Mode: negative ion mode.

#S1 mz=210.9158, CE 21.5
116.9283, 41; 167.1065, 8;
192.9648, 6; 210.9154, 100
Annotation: Likely inorganic or metal-containing ion. A better scan would help confirm this. RT 185 s.

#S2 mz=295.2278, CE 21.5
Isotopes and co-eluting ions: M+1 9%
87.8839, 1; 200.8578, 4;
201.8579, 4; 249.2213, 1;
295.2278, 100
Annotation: Ion formula probably C18H31O3-. RT 186 s.

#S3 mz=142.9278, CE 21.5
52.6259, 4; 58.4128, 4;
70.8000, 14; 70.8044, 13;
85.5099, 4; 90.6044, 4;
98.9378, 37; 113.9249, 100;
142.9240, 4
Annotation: Likely inorganic or metal-containing ion. A better scan would help confirm this. RT 186 s.

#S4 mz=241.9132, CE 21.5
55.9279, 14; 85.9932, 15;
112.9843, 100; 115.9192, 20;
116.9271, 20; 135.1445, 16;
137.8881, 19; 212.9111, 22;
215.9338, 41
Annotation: Likely inorganic or metal-containing ion. RT 186 s.

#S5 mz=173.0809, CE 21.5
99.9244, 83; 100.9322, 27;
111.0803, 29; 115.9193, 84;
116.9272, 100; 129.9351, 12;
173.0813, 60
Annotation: Likely inorganic or metal-containing ion. RT 187 s.

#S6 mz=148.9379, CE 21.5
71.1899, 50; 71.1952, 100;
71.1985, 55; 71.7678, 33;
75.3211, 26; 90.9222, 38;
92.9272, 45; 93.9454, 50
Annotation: Likely inorganic or metal-containing ion. A better scan would help confirm this. The spectrum may be mixed. RT 187 s.

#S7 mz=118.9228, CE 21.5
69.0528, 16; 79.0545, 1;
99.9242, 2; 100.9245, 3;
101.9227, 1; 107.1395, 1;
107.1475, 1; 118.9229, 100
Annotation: Likely inorganic or metal-containing ion. A better scan would help confirm this. RT 188 s.

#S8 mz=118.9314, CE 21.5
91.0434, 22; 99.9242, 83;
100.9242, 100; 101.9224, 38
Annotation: Likely inorganic or metal-containing ion. The spectrum may be mixed. RT 188 s.

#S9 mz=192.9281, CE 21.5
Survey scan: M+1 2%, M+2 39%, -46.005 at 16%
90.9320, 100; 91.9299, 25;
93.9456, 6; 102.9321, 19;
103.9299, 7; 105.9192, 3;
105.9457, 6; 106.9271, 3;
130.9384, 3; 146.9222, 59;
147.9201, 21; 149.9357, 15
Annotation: Likely inorganic or metal-containing ion. RT 189 s.

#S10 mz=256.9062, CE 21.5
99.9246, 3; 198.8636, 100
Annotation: Likely inorganic or metal-containing ion. RT 189 s.

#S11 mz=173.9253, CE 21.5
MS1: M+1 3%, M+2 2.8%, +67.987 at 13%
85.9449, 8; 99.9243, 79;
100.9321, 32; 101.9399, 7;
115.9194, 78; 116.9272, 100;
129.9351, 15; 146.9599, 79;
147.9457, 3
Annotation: Likely inorganic or metal-containing ion. RT 190 s.

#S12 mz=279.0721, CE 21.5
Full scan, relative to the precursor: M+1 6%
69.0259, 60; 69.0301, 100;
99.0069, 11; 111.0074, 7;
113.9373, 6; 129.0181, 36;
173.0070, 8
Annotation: Ion formula probably C10H15O9-. A better scan would help confirm this. Some main peaks are unassigned, so the spectrum may be mixed. RT 190 s.

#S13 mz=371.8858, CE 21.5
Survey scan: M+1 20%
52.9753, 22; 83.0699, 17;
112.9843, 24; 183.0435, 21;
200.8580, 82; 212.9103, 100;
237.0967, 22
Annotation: Likely inorganic or metal-containing ion. RT 190 s.

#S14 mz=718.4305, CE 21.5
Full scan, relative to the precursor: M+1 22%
73.9850, 5; 79.8897, 6;
171.1018, 68 = C9H15O3-; 184.9561, 5;
279.2328, 73 = C18H31O2-; 658.4088, 100 = C34H61NO9P-
Annotation: Ion formula probably C36H65NO11P-. RT 192 s.

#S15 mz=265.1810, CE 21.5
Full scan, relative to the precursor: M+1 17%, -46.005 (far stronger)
69.5787, 9; 69.5830, 16;
219.1750, 100 = C15H23O-
Annotation: Composition C16H25O3-; not identified further. A better scan would help confirm this. RT 192 s.

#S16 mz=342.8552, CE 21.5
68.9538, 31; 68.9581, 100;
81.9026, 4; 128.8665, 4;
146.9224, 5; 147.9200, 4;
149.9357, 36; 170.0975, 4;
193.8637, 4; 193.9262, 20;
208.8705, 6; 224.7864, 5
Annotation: Likely inorganic or metal-containing ion. RT 192 s.

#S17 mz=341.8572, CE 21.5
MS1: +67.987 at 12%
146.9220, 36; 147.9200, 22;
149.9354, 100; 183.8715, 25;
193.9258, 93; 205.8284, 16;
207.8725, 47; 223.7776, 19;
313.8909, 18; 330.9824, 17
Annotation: Likely inorganic or metal-containing ion. RT 192 s.

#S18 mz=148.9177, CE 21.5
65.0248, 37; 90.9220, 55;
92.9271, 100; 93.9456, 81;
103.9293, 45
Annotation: Likely inorganic or metal-containing ion. The spectrum may be mixed. RT 192 s.

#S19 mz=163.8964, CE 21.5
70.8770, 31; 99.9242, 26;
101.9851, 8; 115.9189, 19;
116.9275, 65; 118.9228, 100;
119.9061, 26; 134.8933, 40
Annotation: Likely inorganic or metal-containing ion. RT 193 s.

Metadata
Organism or sample type: Solanum lycopersicum
Mass spectrometer: Thermo Q Exactive Plus Orbitrap
Extract: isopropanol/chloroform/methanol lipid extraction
Treatment: hypoxia (48 h waterlogging)
Strain: Moneymaker
Method: C30 reversed phase, negative mode
Material: roots
Sample: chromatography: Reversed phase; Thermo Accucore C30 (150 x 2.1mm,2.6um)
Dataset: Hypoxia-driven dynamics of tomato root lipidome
